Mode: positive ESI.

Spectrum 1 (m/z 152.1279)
dominant (above 50% of base peak): 73.065 [C4H9O+ (loss of C2H9NO2)], 89.060 [C4H9O2+ (loss of C2H9NO)], 111.968
major (20-50%): 70.942, 135.101 [C6H15O3+ (loss of NH3)]
minor (5-20%): 78.999, 88.004, 93.070, 113.964, 115.964, 117.091 [C6H13O2+ (loss of H2O + NH3)], 125.060
trace (below 5%): 107.085, 117.960
Tentatively 2-(2-Ethoxyethoxy)ethanol, CCOCCOCCO (C6H14O3, [M+NH4]+). Likely class: Organooxygen compounds. (p = 0.64). RT 14.8 min.
Possible structures for C6H14O3 [M+NH4]+ (probability): 2-(2-Ethoxyethoxy)ethanol, CCOCCOCCO, p=64%; other, p=36%

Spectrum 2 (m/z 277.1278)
dominant (above 50% of base peak): 157.049 [C7H9O4+ (loss of C5H12O3)]
major (20-50%): 115.039 [C5H7O3+ (loss of C7H14O4)], 129.018 [C5H5O4+ (loss of C7H16O3)], 189.020
minor (5-20%): 111.007 [C5H3O3+ (loss of C7H18O4)], 133.049 [C5H9O4+ (loss of C7H12O3)], 207.031
trace (below 5%): 105.018, 139.002, 158.053, 171.138, 185.044, 190.024, 194.936
[M+H]+ of C12H20O7; a weak lead is Triethyl citrate, CCOC(=O)CC(O)(CC(=O)OCC)C(=O)OCC or something close to it. Likely class: Carboxylic acids and derivatives. (p = 0.69). RT 14.8 min.
Possible structures for C12H20O7 [M+H]+ (probability): Triethyl citrate, CCOC(=O)CC(O)(CC(=O)OCC)C(=O)OCC, p=36%; triethyl 1-hydroxypropane-1,2,3-tricarboxylate, CCOC(=O)CC(C(=O)OCC)C(O)C(=O)OCC, p=3%; 2,5-diethoxy-3-ethoxycarbonyl-5-oxopentanoic acid, CCOC(=O)CC(C(=O)OCC)C(OCC)C(=O)O, p=3%; other, p=58%

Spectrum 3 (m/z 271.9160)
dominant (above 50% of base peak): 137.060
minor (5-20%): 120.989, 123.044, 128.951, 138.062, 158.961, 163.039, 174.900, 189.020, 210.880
Likely inorganic or metal-containing ion. This scan alone may not settle the call. (p = 0.78). RT 14.9 min.

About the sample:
Organisms in the study include: Aspergillaceae sp., Meruliaceae sp.
Acquired on: Q Exactive Plus
Extract: 50/50 methanol/water
Material: unwetted wood shavings
Study: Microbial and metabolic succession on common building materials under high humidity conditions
